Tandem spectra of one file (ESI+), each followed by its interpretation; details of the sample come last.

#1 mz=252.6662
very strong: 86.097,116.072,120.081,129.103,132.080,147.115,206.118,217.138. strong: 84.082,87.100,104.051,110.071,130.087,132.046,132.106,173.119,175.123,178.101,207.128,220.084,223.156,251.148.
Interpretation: Unassigned. Retention 2.3 min.

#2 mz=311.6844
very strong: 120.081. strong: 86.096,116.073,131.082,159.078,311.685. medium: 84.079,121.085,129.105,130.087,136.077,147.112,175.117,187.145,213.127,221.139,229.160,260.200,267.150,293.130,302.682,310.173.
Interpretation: By mass alone: 86.096 C5H12N+, 84.079 C5H10N+. Often a marker: 86.096 (leucine or isoleucine immonium); isomers are possible. Retention 2.3 min.

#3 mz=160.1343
very strong: 86.095 [C5H12N+ (C3H6O2 lost)],160.133 [C8H18NO2+ precursor]. strong: 87.099. medium: 114.095. weak: 114.130,117.024.
Interpretation: Composition C8H18NO2+; not identified further. A better scan would help confirm this. Confidence 0.96. Retention 2.4 min.

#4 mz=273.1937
very strong: 273.194 [C12H25N4O3+ precursor]. strong: 214.146 [C11H20NO3+ (CH5N3 lost)]. medium: 86.096 [C5H12N+],120.082 [C8H10N+],147.113 [C6H15N2O2+],160.111,168.139 [C10H18NO+],169.145,215.149,256.162,257.147. weak: 100.077 [C5H10NO+],129.101 [C6H13N2O+],130.086,141.118,146.098 [C10H12N+],167.159,171.115 [C8H15N2O2+],175.086,229.156 [C11H21N2O3+ (CH4N2 lost)],253.099,257.085.
Interpretation: Likely formula C12H24N4O3 ([M+H]+, ion C12H25N4O3+). Likely class: Carboxylic acids and derivatives. A better scan would help confirm this. Confidence 0.92. Retention 2.4 min.
Ranked candidates for C12H24N4O3 [M+H]+: CCC(C)C(NC(=O)CCCCNC(=N)N)C(=O)O (in silico) 0.11; CC(C)CC(NC(=O)CCCCNC(=N)N)C(=O)O (in silico) 0.07; something else 0.82

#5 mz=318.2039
very strong: 120.081 [C8H10N+],173.130 [C8H17N2O2+],249.126. strong: 86.096 [C5H12N+],113.071 [C5H9N2O+],116.070 [C5H10NO2+],127.088 [C6H11N2O+],129.104 [C6H13N2O+],130.088 [C6H12NO2+],143.120 [C7H15N2O+],147.114 [C6H15N2O2+],150.057 [C8H8NO2+],155.086 [C12H11+],159.114 [C7H15N2O2+],183.152,187.109 [C8H15N2O3+],199.183 [C11H23N2O+],201.125 [C9H17N2O3+],205.118 [C8H17N2O4+],260.200 [C12H26N3O3+ (C2H2O2 lost)],277.120,316.213.
Interpretation: Likely formula C14H27N3O5 ([M+H]+, ion C14H28N3O5+). A better scan would help confirm this. Confidence 0.74. Retention 2.4 min.
Ranked candidates for C14H27N3O5 [M+H]+: Leu-Ser-Val, CC(C)CC(N)C(=O)NC(CO)C(=O)NC(C(=O)O)C(C)C 0.11; Ser-Val-Ile, CCC(C)C(NC(=O)C(NC(=O)C(N)CO)C(C)C)C(=O)O 0.09; Ile-Ser-Val, CCC(C)C(N)C(=O)NC(CO)C(=O)NC(C(=O)O)C(C)C 0.06; Ser-Ile-Val, CCC(C)C(NC(=O)C(N)CO)C(=O)NC(C(=O)O)C(C)C 0.06; Val-Ser-Ile, CCC(C)C(NC(=O)C(CO)NC(=O)C(N)C(C)C)C(=O)O 0.05; something else 0.63

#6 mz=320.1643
very strong: 86.097 [C5H12N+],127.087 [C6H11N2O+],159.113 [C7H15N2O2+],171.114 [C8H15N2O2+],173.131 [C8H17N2O2+],201.126,320.164 [C16H22N3O4+ precursor]. strong: 116.070 [C5H10NO2+],120.081 [C8H10N+],143.118 [C7H15N2O+],144.126,150.060,155.084 [C7H11N2O2+],187.110 [C8H15N2O3+],189.070 [C15H9+],205.120 [C8H17N2O4+],219.133,263.142 [C14H19N2O3+ (C2H3NO lost)],286.165,304.175,318.182,318.208.
Interpretation: Likely formula C16H21N3O4 ([M+H]+, ion C16H22N3O4+). A better scan would help confirm this. Confidence 0.76. Retention 2.4 min.
Ranked candidates for C16H21N3O4 [M+H]+: Gly-Phe-Pro, NCC(=O)NC(Cc1ccccc1)C(=O)N1CCCC1C(=O)O 0.07; Gly-Pro-Phe, NCC(=O)N1CCCC1C(=O)NC(Cc1ccccc1)C(=O)O 0.07; something else 0.86

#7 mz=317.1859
very strong: 86.097 [C5H12N+],120.081 [C8H10N+],173.130 [C8H17N2O2+]. strong: 84.081 [C5H10N+],87.096,116.070 [C5H10NO2+],118.069,127.087 [C6H11N2O+],132.101,142.089 [C7H12NO2+],143.119 [C7H15N2O+],147.112 [C6H15N2O2+],159.111,187.109 [C8H15N2O3+],201.125 [C9H17N2O3+],219.137,249.127,277.123,315.196,317.186 [C13H25N4O5+ precursor]. medium: 150.060,175.121.
Interpretation: Best ion formula, uncertain: C13H25N4O5+. The call may need more than this one scan. Confidence 0.58. Retention 2.4 min.
Ranked candidates for C13H24N4O5 [M+H]+: Gln-Ala-Val, CC(NC(=O)C(N)CCC(N)=O)C(=O)NC(C(=O)O)C(C)C 0.30; something else 0.70

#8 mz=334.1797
very strong: 86.096 [C5H12N+],201.127,215.140 [C10H19N2O3+],219.136 [C9H19N2O4+],332.221,334.179 [C17H24N3O4+ precursor]. strong: 120.080 [C8H10N+],157.135 [C8H17N2O+],173.130 [C8H17N2O2+],187.144 [C9H19N2O2+],188.075,216.144,233.151,263.139 [C14H19N2O3+ (C3H5NO lost)],314.208. medium: 116.071 [C5H10NO2+],142.127,146.060 [C9H8NO+],150.059,185.129 [C9H17N2O2+],187.108 [C8H15N2O3+],332.167.
Interpretation: Best ion formula, uncertain: C17H24N3O4+. A better scan would help confirm this. Confidence 0.63. Retention 2.4 min.

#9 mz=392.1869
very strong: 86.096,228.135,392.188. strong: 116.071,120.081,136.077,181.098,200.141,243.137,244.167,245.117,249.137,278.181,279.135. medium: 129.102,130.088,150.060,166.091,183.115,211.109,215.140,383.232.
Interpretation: By mass alone: 116.071 C5H10NO2+, 86.096 C5H12N+. Often a marker: 86.096 (leucine or isoleucine immonium); isomers are possible. Formula candidates: C16H30N3O6S+ 0.09. Retention 2.4 min.

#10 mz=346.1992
very strong: 201.125 [C9H17N2O3+],203.122,229.119 [C10H17N2O4+],231.119. strong: 86.096 [C5H12N+],158.101,187.110 [C8H15N2O3+],215.104 [C9H15N2O4+],346.197 [C15H28N3O6+ precursor]. medium: 104.053,116.071 [C5H10NO2+],118.087 [C5H12NO2+],120.080 [C8H10N+],132.102 [C6H14NO2+],136.077 [C8H10NO+],204.130,217.158,267.203,328.186 [C15H26N3O5+ (H2O lost)],336.199,341.142,344.208.
Interpretation: Likely formula C15H27N3O6 ([M+H]+, ion C15H28N3O6+). Confidence 0.94. Retention 2.4 min.

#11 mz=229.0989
very strong: 183.093 [C12H11N2+ (CH2O2 lost)],229.099 [C13H13N2O2+ precursor]. medium: 86.097,115.056 [C9H7+],156.077,182.085,184.097,201.132,203.125. weak: 89.046,94.945,107.051 [C7H7O+],117.070,146.052,170.061,181.098,185.105,188.076,197.045,209.086,210.151,219.053.
Interpretation: Likely formula C13H12N2O2 ([M+H]+, ion C13H13N2O2+). Confidence 0.84. Retention 2.4 min.

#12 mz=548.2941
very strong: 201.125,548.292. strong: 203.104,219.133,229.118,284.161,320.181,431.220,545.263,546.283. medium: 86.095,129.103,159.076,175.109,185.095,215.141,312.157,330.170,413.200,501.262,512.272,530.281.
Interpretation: Losses from the precursor: H2O to 530.281, 2 H2O to 512.272. By mass alone: 86.095 C5H12N+. Often a marker: 86.095 (leucine or isoleucine immonium); isomers are possible. Retention 2.5 min.

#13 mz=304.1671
very strong: 86.096 [C5H12N+],159.093 [C10H11N2+],188.073 [C11H10NO2+],287.142 [C16H19N2O3+ (NH3 lost)],304.166 [C16H22N3O3+ precursor]. strong: 84.080 [C5H10N+],110.074,116.069 [C5H10NO2+],120.082 [C8H10N+],130.054,132.082 [C9H10N+],136.077 [C8H10NO+],144.084,156.080 [C11H10N+],157.133 [C8H17N2O+],170.062 [C11H8NO+],185.129 [C9H17N2O2+],198.114 [C10H16NO3+],235.119,286.185. medium: 157.097 [C7H13N2O2+],195.097.
Interpretation: Tentatively Val-trp, CC(C)C(N)C(=O)NC(Cc1c[nH]c2ccccc12)C(=O)O or a related isomer (C16H21N3O3, [M+H]+). Confidence 0.58. Retention 2.5 min.
Ranked candidates for C16H21N3O3 [M+H]+: tryptophylvaline, CC(C)C(NC(=O)C(N)Cc1c[nH]c2ccccc12)C(=O)O 0.30; 2-(2-aminopentanoylamino)-3-(1H-indol-3-yl)propanoic acid, CCCC(N)C(=O)NC(Cc1c[nH]c2ccccc12)C(=O)O 0.10; Val-trp, CC(C)C(N)C(=O)NC(Cc1c[nH]c2ccccc12)C(=O)O 0.08; something else 0.52

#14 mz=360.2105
very strong: 86.096 [C5H12N+],116.070 [C5H10NO2+],120.081 [C8H10N+],221.129,229.119 [C10H17N2O4+]. strong: 84.081 [C5H10N+],101.071 [C4H9N2O+],129.103 [C6H13N2O+],143.117 [C7H15N2O+],175.112 [C12H15O+],185.128 [C9H17N2O2+],189.127 [C13H17O+],191.118 [C11H15N2O+],201.126,213.162 [C11H21N2O2+],215.138 [C10H19N2O3+],229.158,231.172 [C11H23N2O3+],243.135 [C11H19N2O4+],245.133,247.113,263.141 [C14H19N2O3+ (C2H11NO3 lost)].
Interpretation: Likely formula C16H29N3O6 ([M+H]+, ion C16H30N3O6+). A better scan would help confirm this. Confidence 0.85. Retention 2.5 min.

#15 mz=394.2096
very strong: 120.081 [C8H10N+],166.062 [C7H8N3O2+],216.090,240.088 [C11H14NO5+],279.140,300.110,392.218,394.207 [C18H28N5O5+ precursor]. strong: 84.044,86.095 [C5H12N+],110.073,116.071 [C5H10NO2+],118.087 [C5H12NO2+],129.101,136.075,226.158,246.111,280.145,376.189. medium: 249.129,270.164 [C16H20N3O+],378.183 [C17H24N5O5+ (CH4 lost)].
Interpretation: Likely formula C18H27N5O5 ([M+H]+, ion C18H28N5O5+). Confidence 0.72. Retention 2.5 min.

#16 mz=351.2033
very strong: 123.056 [C6H7N2O+],236.141 [C12H18N3O2+],351.203 [C17H27N4O4+ precursor]. medium: 86.095 [C5H12N+],110.072 [C5H8N3+],116.070 [C5H10NO2+],120.082 [C8H10N+],124.058,136.077 [C8H10NO+],193.096,207.113 [C11H15N2O2+],208.145 [C11H18N3O+],221.095,229.158,235.110 [C12H15N2O3+],237.143,261.163 [C15H21N2O2+ (C2H6N2O2 lost)]. weak: 132.100,170.081,233.168,341.149,349.184.
Interpretation: Best ion formula, uncertain: C17H27N4O4+. Confidence 0.54. Retention 2.5 min.

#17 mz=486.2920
very strong: 215.141 [C10H19N2O3+],486.292. strong: 86.096 [C5H12N+],216.141,302.171. medium: 120.081 [C8H10N+],136.079,157.100 [C12H13+],157.136 [C8H17N2O+],185.095,185.129 [C9H17N2O2+],187.109 [C8H15N2O3+],197.127,201.123,225.124 [C11H17N2O3+],228.135 [C10H18N3O3+],243.134,246.143 [C10H20N3O4+],284.163 [C13H22N3O4+],353.181 [C16H25N4O5+],357.169 [C16H25N2O7+],468.283 [C22H38N5O6+ (H2O lost)].
Interpretation: Likely formula C22H39N5O7 ([M+H]+, ion C22H40N5O7+). Confidence 0.84. Retention 2.5 min.

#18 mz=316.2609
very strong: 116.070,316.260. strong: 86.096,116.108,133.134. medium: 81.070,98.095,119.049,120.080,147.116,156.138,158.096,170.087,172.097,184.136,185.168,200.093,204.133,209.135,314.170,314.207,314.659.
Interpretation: Formula candidates: C16H34N3O3+ 0.85. The first would be C16H33N3O3 as [M+H]+. If C16H34N3O3+: fragments: 204.133 C8H18N3O3+, 184.136 C10H18NO2+, 172.097 C8H14NO3+, 158.096 C11H12N+, 156.138 C9H18NO+, 147.116 C11H15+, 133.134 C6H17N2O+, 120.080 C8H10N+, 119.049 C8H7O+, 116.108 C6H14NO+, 116.070 C5H10NO2+, 98.095 C6H12N+, 86.096 C5H12N+, 81.070 C6H9+. Retention 2.5 min.

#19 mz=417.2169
very strong: 417.215 [C21H29N4O5+ precursor]. strong: 86.096 [C5H12N+],116.071 [C5H10NO2+],120.082 [C8H10N+],171.113 [C8H15N2O2+],173.092 [C7H13N2O3+],215.140 [C10H19N2O3+],245.131,270.147,302.147 [C16H20N3O3+]. medium: 157.136 [C8H17N2O+],173.130 [C8H17N2O2+],187.109 [C8H15N2O3+],187.143 [C9H19N2O2+],201.124 [C9H17N2O3+],219.132,228.139 [C15H18NO+],246.145 [C10H20N3O4+],299.174,399.227,409.197,415.257.
Interpretation: Likely formula C21H28N4O5 ([M+H]+, ion C21H29N4O5+). A better scan would help confirm this. Confidence 0.79. Retention 2.5 min.
Ranked candidates for C21H28N4O5 [M+H]+: NCC(=O)N1CCCC1C(=O)NC(Cc1ccccc1)C(=O)N1CCCC1C(=O)O (in silico) 0.11; something else 0.89

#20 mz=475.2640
very strong: 197.130 [C10H17N2O2+],475.257 [C21H39N4O6S+ precursor]. strong: 86.096 [C5H12N+],116.071 [C5H10NO2+],136.077 [C8H10NO+],169.134 [C9H17N2O+],201.123 [C9H17N2O3+],203.106,215.141 [C10H19N2O3+],242.152,243.134 [C11H19N2O4+],261.140,279.138,360.191 [C19H26N3O4+],362.204,473.272. medium: 120.077 [C3H10N3O2+],129.102 [C6H13N2O+],173.097 [C12H13O+],214.120 [C9H16N3O3+],357.177,376.189 [C16H30N3O5S+ (C5H9NO lost)].
Interpretation: Best ion formula, uncertain: C21H39N4O6S+. A better scan would help confirm this. Confidence 0.69. Retention 2.5 min.
Ranked candidates for C21H38N4O6S [M+H]+: CC(C)CC(NC(=O)C(N)CCS(C)=O)C(=O)NC(C(=O)N1CCCC1C(=O)O)C(C)C (in silico) 0.13; something else 0.87

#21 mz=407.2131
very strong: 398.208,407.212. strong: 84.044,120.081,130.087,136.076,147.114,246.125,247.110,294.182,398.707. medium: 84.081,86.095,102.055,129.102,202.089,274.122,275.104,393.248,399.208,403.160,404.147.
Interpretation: By mass alone: 102.055 C4H8NO2+, 86.095 C5H12N+, 84.081 C5H10N+. Retention 2.5 min.

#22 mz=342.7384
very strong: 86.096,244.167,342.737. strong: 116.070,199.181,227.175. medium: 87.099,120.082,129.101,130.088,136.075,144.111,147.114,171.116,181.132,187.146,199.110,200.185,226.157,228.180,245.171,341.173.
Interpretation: By mass alone: 116.070 C5H10NO2+, 86.096 C5H12N+. Often a marker: 86.096 (leucine or isoleucine immonium); isomers are possible. Retention 2.5 min.

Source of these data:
Organism: Mus musculus
Instrument: maXis
Preparation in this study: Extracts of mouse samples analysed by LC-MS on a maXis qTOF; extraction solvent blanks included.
Study: Steatohepatitis progresses to cancer via immunosuppression of HCC
